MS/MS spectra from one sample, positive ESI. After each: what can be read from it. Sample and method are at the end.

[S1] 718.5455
strong (10-100%): 266.2840 [C18H36N+] 284.2945 [C18H38NO+] 510.4878 [C32H64NO3+] 528.4983 [C32H66NO4+]
weak (0-10%): 60.0451 [C2H6NO+] 67.0549 69.0705 81.0704 [C6H9+] 83.0860 95.0859 [C7H11+] 97.1017 109.1014 111.1171 244.2270 [C14H30NO2+] 254.2838 302.3046 311.2577 492.4774 [C32H62NO2+]
Interpretation: C39H76NO10+; most likely C39H75NO10 as [M+H]+. No structure assigned. Likely class: Sphingolipids. Estimated probability 0.93. tR 10.6 min.
Ranked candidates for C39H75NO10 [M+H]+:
- CCCCCCCCCCCCCCCC(O)C(COC1OC(C(=O)OC)C(O)C(O)C1O)NC(=O)C(O)CCCCCCCCCCCC (0.16)
- something else (0.84)

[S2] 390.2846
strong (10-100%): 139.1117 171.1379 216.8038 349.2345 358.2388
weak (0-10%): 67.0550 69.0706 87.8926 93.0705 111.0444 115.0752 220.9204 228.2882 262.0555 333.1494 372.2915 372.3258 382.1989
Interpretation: The ion is C20H40NO6+. A better scan would help confirm this. tR 10.7 min.

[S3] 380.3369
strong (10-100%): 89.0602 133.0860 195.1227 [C8H19O5+]
weak (0-10%): 57.0706 59.0498 71.0862 [C5H11+] 81.0706 83.0860 85.1017 107.0707 [C4H11O3+] 130.0864 151.0963 [C6H15O4+] 177.1120 215.9105 215.9240 301.6828 344.2223 363.3102 [C20H43O5+]
Interpretation: [M+NH4]+ of C20H42O5; a weak lead is 3,6,9,12-Tetraoxatetracosan-1-ol, CCCCCCCCCCCCOCCOCCOCCOCCO or something close to it. Likely class: Organooxygen compounds. Estimated probability 0.68. tR 10.7 min.
Ranked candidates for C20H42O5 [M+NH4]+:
- 3,6,9,12-Tetraoxatetracosan-1-ol, CCCCCCCCCCCCOCCOCCOCCOCCO (0.68)
- 2-[2-[2-(2-dodecan-2-yloxyethoxy)ethoxy]ethoxy]ethanol, CCCCCCCCCCC(C)OCCOCCOCCOCCO (0.09)
- 2-[2-[2-(2-dodecan-3-yloxyethoxy)ethoxy]ethoxy]ethanol, CCCCCCCCCC(CC)OCCOCCOCCOCCO (0.06)
- something else (0.17)

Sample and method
Source given for the study: environmental samples
Sample: method: laboratory 8; material: algae extract; extract: PPL solid-phase extraction
Study: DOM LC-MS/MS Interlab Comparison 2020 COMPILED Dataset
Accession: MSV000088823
